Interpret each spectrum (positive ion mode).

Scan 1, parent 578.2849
MZ 229.155 INT 100 = C11H21N2O3+
MZ 376.188 INT 45
MZ 185.092 INT 32 = C8H13N2O3+
MZ 428.212 INT 32
MZ 217.133 INT 30 = C13H17N2O+
MZ 331.159 INT 27
MZ 350.137 INT 24
MZ 120.080 INT 23 = C8H10N+
MZ 514.284 INT 23
MZ 312.191 INT 23
Interpretation: Likely formula C24H43N5O9S ([M+H]+, ion C24H44N5O9S+). (p = 0.85). It comes off at 137 s.

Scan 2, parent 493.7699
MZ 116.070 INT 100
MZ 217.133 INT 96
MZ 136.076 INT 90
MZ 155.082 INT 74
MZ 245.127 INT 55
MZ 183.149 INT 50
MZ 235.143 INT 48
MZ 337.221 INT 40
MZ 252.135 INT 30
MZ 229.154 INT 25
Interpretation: Small ions: 116.070 C5H10NO2+. It comes off at 250 s.

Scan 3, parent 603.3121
MZ 244.129 INT 100 = C10H18N3O4+
MZ 197.129 INT 27 = C10H17N2O2+
MZ 603.312 INT 26 = C29H43N6O8+ (precursor)
MZ 147.076 INT 20 = C5H11N2O3+
MZ 169.133 INT 16 = C9H17N2O+
MZ 245.129 INT 14 = C14H17N2O2+
MZ 136.076 INT 13 = C8H10NO+
MZ 407.193 INT 11
MZ 215.139 INT 9 = C10H19N2O3+
MZ 288.188 INT 8
Interpretation: Likely CC(C)C(N)C(=O)N1CCCC1C(=O)NC(Cc1ccc(O)cc1)C(=O)N1CCCC1C(=O)NC(CCC(N)=O)C(=O)O or a close isomer (C29H42N6O8, [M+H]+). Class: Polypeptides. (p = 0.75). It comes off at 143 s.
Ranked candidates for C29H42N6O8 [M+H]+: 75% CC(C)C(N)C(=O)N1CCCC1C(=O)NC(Cc1ccc(O)cc1)C(=O)N1CCCC1C(=O)NC(CCC(N)=O)C(=O)O | 25% other

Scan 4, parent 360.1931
MZ 263.140 INT 100 = C14H19N2O3+ loss of C5H7NO
MZ 169.076 INT 81 = C11H9N2+
MZ 217.134 INT 36 = C13H17N2O+
MZ 120.081 INT 26 = C8H10N+
MZ 116.071 INT 18 = C5H10NO2+
MZ 264.142 INT 14
MZ 201.123 INT 12 = C9H17N2O3+
MZ 129.103 INT 12 = C6H13N2O+
MZ 360.193 INT 12 = C19H26N3O4+ (precursor)
MZ 144.081 INT 11 = C10H10N+
Interpretation: [M+H]+ of C19H25N3O4; a weak lead is Pro-Phe-Pro, O=C(NC(Cc1ccccc1)C(=O)N1CCCC1C(=O)O)C1CCCN1 or something close to it. (p = 0.51). It comes off at 162 s.
Ranked candidates for C19H25N3O4 [M+H]+: 37% Pro-Phe-Pro, O=C(NC(Cc1ccccc1)C(=O)N1CCCC1C(=O)O)C1CCCN1 | 7% Phe-Pro-Pro, NC(Cc1ccccc1)C(=O)N1CCCC1C(=O)N1CCCC1C(=O)O | 3% Pro-Pro-Phe, O=C(O)C(Cc1ccccc1)NC(=O)C1CCCN1C(=O)C1CCCN1 | 53% other

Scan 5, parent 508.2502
MZ 110.072 INT 100 = C5H8N3+
MZ 227.114 INT 63
MZ 508.249 INT 61 = C22H34N7O7+ (precursor)
MZ 391.208 INT 32 = C18H27N6O4+
MZ 213.123 INT 30 = C10H17N2O3+
MZ 310.177 INT 26
MZ 419.204 INT 23 = C19H27N6O5+ loss of C3H7NO2
MZ 197.128 INT 20 = C10H17N2O2+
MZ 209.103 INT 18
MZ 263.141 INT 18
Interpretation: Likely formula C22H33N7O7 ([M+H]+, ion C22H34N7O7+). This scan alone may not settle the call. (p = 0.81). It comes off at 132 s.

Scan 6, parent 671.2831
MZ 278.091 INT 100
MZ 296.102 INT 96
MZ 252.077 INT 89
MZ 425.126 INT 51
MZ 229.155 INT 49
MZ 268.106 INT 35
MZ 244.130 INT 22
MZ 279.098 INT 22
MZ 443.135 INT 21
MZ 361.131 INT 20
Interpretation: Tentative formulas, best first: C34H43N2O12+ (100% of fragment height). It comes off at 291 s.

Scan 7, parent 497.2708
MZ 230.114 INT 100 = C9H16N3O4+
MZ 155.082 INT 49 = C7H11N2O2+
MZ 127.086 INT 29 = C6H11N2O+
MZ 213.087 INT 18
MZ 133.061 INT 9 = C4H9N2O3+
MZ 231.116 INT 9
MZ 244.164 INT 4 = C11H22N3O3+
MZ 268.165 INT 4
MZ 240.169 INT 4
MZ 156.084 INT 4
Interpretation: [M+H]+ of C22H36N6O7; a weak lead is CCC(C)C(NC(=O)C1CCCN1C(=O)CN)C(=O)N1CCCC1C(=O)NC(CC(N)=O)C(=O)O or something close to it. Class: Polypeptides. (p = 0.52). It comes off at 135 s.
Ranked candidates for C22H36N6O7 [M+H]+: 30% CCC(C)C(NC(=O)C1CCCN1C(=O)CN)C(=O)N1CCCC1C(=O)NC(CC(N)=O)C(=O)O | 10% CC(C)CC(NC(=O)C1CCCN1C(=O)CN)C(=O)N1CCCC1C(=O)NC(CC(N)=O)C(=O)O (in silico) | 60% other

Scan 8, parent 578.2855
MZ 229.155 INT 100 = C11H21N2O3+
MZ 185.092 INT 31 = C8H13N2O3+
MZ 376.190 INT 31
MZ 312.192 INT 26
MZ 332.128 INT 23 = C13H22N3O5S+
MZ 350.138 INT 21
MZ 514.286 INT 20
MZ 268.129 INT 18 = C12H18N3O4+
MZ 428.214 INT 17
MZ 203.102 INT 16 = C8H15N2O4+
Interpretation: Likely formula C24H43N5O9S ([M+H]+, ion C24H44N5O9S+). (p = 0.87). It comes off at 141 s.

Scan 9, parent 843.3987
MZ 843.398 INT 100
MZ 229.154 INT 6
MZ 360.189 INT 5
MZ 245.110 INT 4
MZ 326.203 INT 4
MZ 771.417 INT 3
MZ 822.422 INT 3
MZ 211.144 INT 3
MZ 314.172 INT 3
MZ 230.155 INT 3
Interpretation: Likely formula C41H56N8O10 ([M+Na]+, ion C41H56N8NaO10+). Another ion of the same compound would help confirm this. (p = 0.72). It comes off at 270 s.

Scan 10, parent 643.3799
MZ 229.154 INT 100 = C11H21N2O3+
MZ 360.190 INT 93
MZ 263.138 INT 62
MZ 217.133 INT 46 = C13H17N2O+
MZ 156.139 INT 33 = C9H18NO+
MZ 387.237 INT 29
MZ 361.194 INT 24
MZ 268.166 INT 20 = C13H22N3O3+
MZ 183.149 INT 16 = C10H19N2O+
MZ 155.081 INT 14 = C7H11N2O2+
Interpretation: [M+H]+ of C33H50N6O7; a weak lead is CCC(C)C(N)C(=O)NCC(=O)NC(Cc1ccccc1)C(=O)N1CCCC1C(=O)NC(CC(C)C)C(=O)N1CCCC1C(=O)O or something close to it. Class: Polypeptides. (p = 0.50). It comes off at 249 s.

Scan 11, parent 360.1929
MZ 263.139 INT 100 = C14H19N2O3+ loss of C5H7NO
MZ 169.076 INT 46 = C11H9N2+
MZ 129.103 INT 34 = C6H13N2O+
MZ 120.081 INT 30 = C8H10N+
MZ 217.134 INT 29 = C13H17N2O+
MZ 226.118 INT 17 = C10H16N3O3+
MZ 360.192 INT 17 = C19H26N3O4+ (precursor)
MZ 115.087 INT 16 = C5H11N2O+
MZ 116.071 INT 15 = C5H10NO2+
MZ 148.061 INT 15 = C5H10NO4+
Interpretation: [M+H]+ of C19H25N3O4; a weak lead is Pro-Phe-Pro, O=C(NC(Cc1ccccc1)C(=O)N1CCCC1C(=O)O)C1CCCN1 or something close to it. (p = 0.51). It comes off at 160 s.
Ranked candidates for C19H25N3O4 [M+H]+: 37% Pro-Phe-Pro, O=C(NC(Cc1ccccc1)C(=O)N1CCCC1C(=O)O)C1CCCN1 | 7% Phe-Pro-Pro, NC(Cc1ccccc1)C(=O)N1CCCC1C(=O)N1CCCC1C(=O)O | 3% Pro-Pro-Phe, O=C(O)C(Cc1ccccc1)NC(=O)C1CCCN1C(=O)C1CCCN1 | 53% other

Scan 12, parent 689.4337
MZ 229.155 INT 100
MZ 251.151 INT 51
MZ 223.155 INT 32
MZ 439.289 INT 21
MZ 689.433 INT 21 = C34H57N8O7+ (precursor)
MZ 211.144 INT 15 = C11H19N2O2+
MZ 364.234 INT 14
MZ 183.149 INT 12 = C10H19N2O+
MZ 230.157 INT 12
MZ 461.286 INT 12
Interpretation: [M+H]+ of C34H56N8O7; a weak lead is CC(C)CC(NC(=O)C1CCCN1C(=O)C(CC(C)C)NC(=O)C1CCCN1C(=O)C(CC(C)C)NC(=O)C(N)Cc1cnc[nH]1)C(=O)O or something close to it. (p = 0.51). It comes off at 234 s.
Ranked candidates for C34H56N8O7 [M+H]+: 31% CC(C)CC(NC(=O)C1CCCN1C(=O)C(CC(C)C)NC(=O)C1CCCN1C(=O)C(CC(C)C)NC(=O)C(N)Cc1cnc[nH]1)C(=O)O | 4% CC(C)CC(N)C(=O)NC(Cc1cnc[nH]1)C(=O)NC(CC(C)C)C(=O)N1CCCC1C(=O)NC(CC(C)C)C(=O)N1CCCC1C(=O)O | 65% other

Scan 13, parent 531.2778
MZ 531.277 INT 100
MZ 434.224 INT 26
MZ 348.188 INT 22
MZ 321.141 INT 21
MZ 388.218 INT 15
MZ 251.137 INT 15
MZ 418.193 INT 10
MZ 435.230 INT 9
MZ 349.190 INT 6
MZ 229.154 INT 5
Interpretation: Likely formula C25H40N4O7 ([M+Na]+, ion C25H40N4NaO7+). This scan alone may not settle the call. (p = 0.88). It comes off at 277 s.

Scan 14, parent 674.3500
MZ 244.130 INT 100
MZ 504.245 INT 15
MZ 233.129 INT 15 = C13H17N2O2+
MZ 245.132 INT 12
MZ 147.077 INT 10 = C5H11N2O3+
MZ 261.123 INT 9 = C14H17N2O3+
MZ 268.166 INT 6 = C13H22N3O3+
MZ 505.248 INT 6
MZ 407.192 INT 4
MZ 227.103 INT 4
Interpretation: [M+H]+ of C32H47N7O9; a weak lead is CC(N)C(=O)NC(C(=O)N1CCCC1C(=O)NC(Cc1ccc(O)cc1)C(=O)N1CCCC1C(=O)NC(CCC(N)=O)C(=O)O)C(C)C or something close to it. (p = 0.51). It comes off at 151 s.
Ranked candidates for C32H47N7O9 [M+H]+: 51% CC(N)C(=O)NC(C(=O)N1CCCC1C(=O)NC(Cc1ccc(O)cc1)C(=O)N1CCCC1C(=O)NC(CCC(N)=O)C(=O)O)C(C)C | 49% other

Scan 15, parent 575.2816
MZ 428.211 INT 100
MZ 217.133 INT 68 = C13H17N2O+
MZ 120.081 INT 60 = C8H10N+
MZ 331.159 INT 54
MZ 245.127 INT 54
MZ 229.154 INT 49 = C11H21N2O3+
MZ 226.118 INT 36 = C10H16N3O3+
MZ 575.281 INT 28 = C27H39N6O8+ (precursor)
MZ 429.216 INT 27
MZ 230.113 INT 24 = C9H16N3O4+
Interpretation: Likely NC(=O)CCC(NC(=O)C1CCCN1C(=O)C1CCCN1C(=O)C(N)Cc1ccccc1)C(=O)NC(CO)C(=O)O or a close isomer (C27H38N6O8, [M+H]+). Class: Polypeptides. (p = 0.73). It comes off at 122 s.
Ranked candidates for C27H38N6O8 [M+H]+: 73% NC(=O)CCC(NC(=O)C1CCCN1C(=O)C1CCCN1C(=O)C(N)Cc1ccccc1)C(=O)NC(CO)C(=O)O | 27% other

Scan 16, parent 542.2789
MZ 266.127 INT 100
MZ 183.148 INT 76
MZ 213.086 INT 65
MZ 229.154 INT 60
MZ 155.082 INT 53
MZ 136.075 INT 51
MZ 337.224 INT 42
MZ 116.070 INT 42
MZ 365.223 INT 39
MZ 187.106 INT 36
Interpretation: Tentative formulas, best first: C31H41KN3O3+ (100% of fragment height). Top candidate: [M+K]+ of C31H41N3O3. If C31H41KN3O3+: fragment formulas: 229.154 C11H21N2O3+, 187.106 C8H15N2O3+, 183.148 C10H19N2O+, 136.075 C8H10NO+, 116.070 C5H10NO2+. It comes off at 282 s.

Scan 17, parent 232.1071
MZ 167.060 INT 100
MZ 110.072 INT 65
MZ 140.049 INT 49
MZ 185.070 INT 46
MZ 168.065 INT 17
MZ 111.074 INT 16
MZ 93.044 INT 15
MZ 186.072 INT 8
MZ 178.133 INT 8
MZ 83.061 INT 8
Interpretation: Tentative formulas, best first: C12H14N3O2+ (63% of fragment height). Top candidate: [M+H]+ of C12H13N3O2. If C12H14N3O2+: peaks explained: 185.070 C11H9N2O+, 167.060 C11H7N2+, 140.049 C10H6N+, 110.072 C5H8N3+, 93.044 C5H5N2+, 83.061 C4H7N2+. It comes off at 280 s.

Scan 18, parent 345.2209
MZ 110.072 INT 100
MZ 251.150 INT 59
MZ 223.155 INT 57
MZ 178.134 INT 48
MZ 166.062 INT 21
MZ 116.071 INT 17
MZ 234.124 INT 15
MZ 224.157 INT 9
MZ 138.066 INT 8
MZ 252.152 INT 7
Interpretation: Probably not a sample metabolite as such: magnesium adduct ion, MgC13H34N2O5Na+. (p = 0.51). It comes off at 234 s.

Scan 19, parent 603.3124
MZ 244.129 INT 100 = C10H18N3O4+
MZ 203.102 INT 33
MZ 217.082 INT 22
MZ 197.128 INT 22 = C10H17N2O2+
MZ 231.097 INT 21
MZ 245.076 INT 21
MZ 346.124 INT 20 = C13H20N3O8+
MZ 603.314 INT 18 = C29H43N6O8+ (precursor)
MZ 245.130 INT 15
MZ 147.076 INT 14 = C5H11N2O3+
Interpretation: Likely CC(C)C(N)C(=O)N1CCCC1C(=O)NC(Cc1ccc(O)cc1)C(=O)N1CCCC1C(=O)NC(CCC(N)=O)C(=O)O or a close isomer (C29H42N6O8, [M+H]+). (p = 0.73). It comes off at 139 s.
Ranked candidates for C29H42N6O8 [M+H]+: 73% CC(C)C(N)C(=O)N1CCCC1C(=O)NC(Cc1ccc(O)cc1)C(=O)N1CCCC1C(=O)NC(CCC(N)=O)C(=O)O | 27% other

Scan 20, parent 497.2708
MZ 230.113 INT 100 = C9H16N3O4+
MZ 155.081 INT 48 = C7H11N2O2+
MZ 127.087 INT 33 = C6H11N2O+
MZ 213.086 INT 21 = C9H13N2O4+
MZ 231.114 INT 11
MZ 133.060 INT 7 = C4H9N2O3+
MZ 331.159 INT 6 = C13H23N4O6+
MZ 240.169 INT 6
MZ 250.156 INT 6 = C13H20N3O2+
MZ 129.101 INT 5
Interpretation: [M+H]+ of C22H36N6O7; a weak lead is CCC(C)C(NC(=O)C1CCCN1C(=O)CN)C(=O)N1CCCC1C(=O)NC(CC(N)=O)C(=O)O or something close to it. Class: Polypeptides. (p = 0.52). It comes off at 130 s.
Ranked candidates for C22H36N6O7 [M+H]+: 30% CCC(C)C(NC(=O)C1CCCN1C(=O)CN)C(=O)N1CCCC1C(=O)NC(CC(N)=O)C(=O)O | 10% CC(C)CC(NC(=O)C1CCCN1C(=O)CN)C(=O)N1CCCC1C(=O)NC(CC(N)=O)C(=O)O (in silico) | 60% other

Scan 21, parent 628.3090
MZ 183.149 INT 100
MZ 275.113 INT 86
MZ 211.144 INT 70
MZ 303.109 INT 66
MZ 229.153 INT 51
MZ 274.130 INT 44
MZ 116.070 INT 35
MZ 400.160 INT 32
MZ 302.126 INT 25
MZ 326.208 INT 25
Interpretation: Small ions: 116.070 C5H10NO2+. It comes off at 260 s.

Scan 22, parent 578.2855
MZ 229.155 INT 100 = C11H21N2O3+
MZ 376.189 INT 32
MZ 185.092 INT 30 = C8H13N2O3+
MZ 350.138 INT 22
MZ 312.191 INT 22
MZ 332.128 INT 21 = C13H22N3O5S+
MZ 514.288 INT 19
MZ 268.131 INT 14
MZ 230.158 INT 14
MZ 203.102 INT 14 = C8H15N2O4+
Interpretation: Likely formula C24H43N5O9S ([M+H]+, ion C24H44N5O9S+). (p = 0.87). It comes off at 139 s.

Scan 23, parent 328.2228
MZ 229.154 INT 100 = C11H21N2O3+ loss of C5H9NO
MZ 215.139 INT 16 = C10H19N2O3+
MZ 169.134 INT 13 = C9H17N2O+
MZ 110.071 INT 13 = C5H8N3+
MZ 230.158 INT 13
MZ 129.103 INT 13 = C6H13N2O+
MZ 183.150 INT 9 = C10H19N2O+
MZ 208.109 INT 8
MZ 116.070 INT 7 = C5H10NO2+
MZ 84.082 INT 7 = C5H10N+
Interpretation: [M+H]+ of C16H29N3O4; a weak lead is CCC(C)C(NC(=O)C1CCCN1C(=O)C(N)C(C)C)C(=O)O or something close to it. (p = 0.50). It comes off at 157 s.
Ranked candidates for C16H29N3O4 [M+H]+: 15% CCC(C)C(NC(=O)C1CCCN1C(=O)C(N)C(C)C)C(=O)O | 15% Diprotin B, CC(C)CC(NC(=O)C1CCCN1C(=O)C(N)C(C)C)C(=O)O | 70% other

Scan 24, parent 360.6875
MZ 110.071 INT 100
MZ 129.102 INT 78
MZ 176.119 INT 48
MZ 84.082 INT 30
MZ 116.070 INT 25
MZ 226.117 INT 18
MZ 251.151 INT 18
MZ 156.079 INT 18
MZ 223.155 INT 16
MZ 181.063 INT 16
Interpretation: Small ions: 116.070 C5H10NO2+, 84.082 C5H10N+. Commonly read as 84.082 (lysine or pipecolate immonium), though other structures fit. It comes off at 116 s.

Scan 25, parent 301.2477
MZ 130.086 INT 100 = C6H12NO2+
MZ 84.081 INT 94 = C5H10N+
MZ 147.115 INT 86
MZ 129.102 INT 71 = C6H13N2O+
MZ 247.114 INT 23
MZ 116.069 INT 23 = C5H10NO2+
MZ 167.062 INT 20
MZ 172.169 INT 19 = C10H22NO+
MZ 120.078 INT 19
MZ 107.088 INT 17
Interpretation: Likely Lys-C10:0, CCCCCCCCCC(=O)NC(CCCCN)C(=O)O or a close isomer (C16H32N2O3, [M+H]+). Class: Carboxylic acids and derivatives. (p = 0.75). It comes off at 268 s.
Ranked candidates for C16H32N2O3 [M+H]+: 43% Lys-C10:0, CCCCCCCCCC(=O)NC(CCCCN)C(=O)O | 7% C10:0 N-Acyl Lysine, CCCCCCCCCC(=O)NCCCCC(N)C(=O)O | 50% other

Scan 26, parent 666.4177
MZ 326.207 INT 100
MZ 229.155 INT 41 = C11H21N2O3+
MZ 228.135 INT 25 = C10H18N3O3+
MZ 327.210 INT 18
MZ 439.290 INT 9
MZ 230.158 INT 5
MZ 200.140 INT 5 = C9H18N3O2+
MZ 183.149 INT 5 = C10H19N2O+
MZ 211.144 INT 5 = C11H19N2O2+
MZ 325.187 INT 4
Interpretation: Likely formula C32H55N7O8 ([M+H]+, ion C32H56N7O8+). Class: Polypeptides. (p = 0.72). It comes off at 232 s.

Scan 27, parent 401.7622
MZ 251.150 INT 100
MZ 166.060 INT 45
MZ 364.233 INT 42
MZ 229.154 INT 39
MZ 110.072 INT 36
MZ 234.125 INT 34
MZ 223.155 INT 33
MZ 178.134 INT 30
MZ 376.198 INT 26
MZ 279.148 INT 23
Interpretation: No annotation. It comes off at 262 s.

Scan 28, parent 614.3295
MZ 261.135 INT 100
MZ 183.149 INT 52 = C10H19N2O+
MZ 211.144 INT 45 = C11H19N2O2+
MZ 289.128 INT 43
MZ 262.138 INT 19
MZ 326.207 INT 17
MZ 116.070 INT 10 = C5H10NO2+
MZ 229.154 INT 9 = C11H21N2O3+
MZ 194.055 INT 8 = C8H8N3O3+
MZ 386.180 INT 8
Interpretation: Ion formula probably C30H44N7O7+. (p = 0.57). It comes off at 266 s.

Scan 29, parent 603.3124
MZ 244.129 INT 100 = C10H18N3O4+
MZ 197.128 INT 24 = C10H17N2O2+
MZ 603.313 INT 24 = C29H43N6O8+ (precursor)
MZ 203.102 INT 20
MZ 217.082 INT 16
MZ 245.077 INT 15
MZ 245.128 INT 12 = C14H17N2O2+
MZ 231.099 INT 12
MZ 169.133 INT 11 = C9H17N2O+
MZ 136.075 INT 10 = C8H10NO+
Interpretation: Likely CC(C)C(N)C(=O)N1CCCC1C(=O)NC(Cc1ccc(O)cc1)C(=O)N1CCCC1C(=O)NC(CCC(N)=O)C(=O)O or a close isomer (C29H42N6O8, [M+H]+). (p = 0.73). It comes off at 132 s.
Ranked candidates for C29H42N6O8 [M+H]+: 73% CC(C)C(N)C(=O)N1CCCC1C(=O)NC(Cc1ccc(O)cc1)C(=O)N1CCCC1C(=O)NC(CCC(N)=O)C(=O)O | 27% other

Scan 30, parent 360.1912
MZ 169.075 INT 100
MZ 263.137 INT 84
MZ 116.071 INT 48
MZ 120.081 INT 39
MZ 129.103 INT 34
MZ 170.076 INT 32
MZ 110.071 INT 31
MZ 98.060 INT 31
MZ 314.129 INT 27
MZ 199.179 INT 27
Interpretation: Tentative formulas, best first: C19H26N3O4+ (83% of fragment height). Small ions: 116.071 C5H10NO2+. It comes off at 213 s.

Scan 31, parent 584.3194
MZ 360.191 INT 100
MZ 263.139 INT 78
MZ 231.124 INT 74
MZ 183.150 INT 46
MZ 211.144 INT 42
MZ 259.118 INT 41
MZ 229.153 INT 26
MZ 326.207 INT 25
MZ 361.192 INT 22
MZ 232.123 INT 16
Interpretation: Unknown. It comes off at 264 s.

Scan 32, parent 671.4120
MZ 473.276 INT 100
MZ 263.139 INT 54 = C14H19N2O3+
MZ 360.191 INT 45
MZ 376.222 INT 29
MZ 474.278 INT 27
MZ 217.133 INT 13 = C13H17N2O+
MZ 213.160 INT 13 = C11H21N2O2+
MZ 279.170 INT 13 = C15H23N2O3+
MZ 197.128 INT 13 = C10H17N2O2+
MZ 245.128 INT 12 = C14H17N2O2+
Interpretation: [M+H]+ of C35H54N6O7; a weak lead is CC(C)CC(NC(=O)C(Cc1ccccc1)NC(=O)C1CCCN1C(=O)C1CCCN1C(=O)C(NC(=O)C(N)C(C)C)C(C)C)C(=O)O or something close to it. Class: Polypeptides. (p = 0.55). It comes off at 246 s.
Ranked candidates for C35H54N6O7 [M+H]+: 55% CC(C)CC(NC(=O)C(Cc1ccccc1)NC(=O)C1CCCN1C(=O)C1CCCN1C(=O)C(NC(=O)C(N)C(C)C)C(C)C)C(=O)O | 5% CCC(C)C(NC(=O)C(Cc1ccccc1)NC(=O)C1CCCN1C(=O)C1CCCN1C(=O)C(NC(=O)C(N)C(C)C)C(C)C)C(=O)O (in silico) | 40% other

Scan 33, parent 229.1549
MZ 125.073 INT 100 = C6H9N2O+
MZ 181.096 INT 85 = C9H13N2O2+ loss of C2H8O
MZ 143.071 INT 62 = C7H11O3+ loss of C4H10N2
MZ 158.095 INT 59 = C11H12N+ loss of H9NO3
MZ 129.103 INT 34 = C6H13N2O+
MZ 84.081 INT 34 = C5H10N+
MZ 175.118 INT 26
MZ 116.072 INT 25 = C5H10NO2+
MZ 153.103 INT 23 = C8H13N2O+ loss of C3H8O2
MZ 170.059 INT 22
Interpretation: Ion formula probably C11H21N2O3+. This scan alone may not settle the call. (p = 0.69). It comes off at 128 s.

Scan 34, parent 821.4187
MZ 821.418 INT 100 = C41H57N8O10+ (precursor)
MZ 793.419 INT 46
MZ 337.221 INT 35
MZ 457.209 INT 29
MZ 360.189 INT 23
MZ 429.212 INT 21
MZ 577.297 INT 19
MZ 365.215 INT 19
MZ 183.149 INT 18 = C10H19N2O+
MZ 326.207 INT 17
Interpretation: Likely formula C41H56N8O10 ([M+H]+, ion C41H57N8O10+). (p = 0.78). It comes off at 268 s.

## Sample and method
Source given for the study: environmental samples
MS platform: maXis
Study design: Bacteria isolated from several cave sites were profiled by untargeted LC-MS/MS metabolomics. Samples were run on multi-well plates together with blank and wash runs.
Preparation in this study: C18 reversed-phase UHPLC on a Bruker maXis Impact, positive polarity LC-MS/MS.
Material: bacterial isolate
Setting: cave
Data set: Cave Bacteria Metabolic Profiling
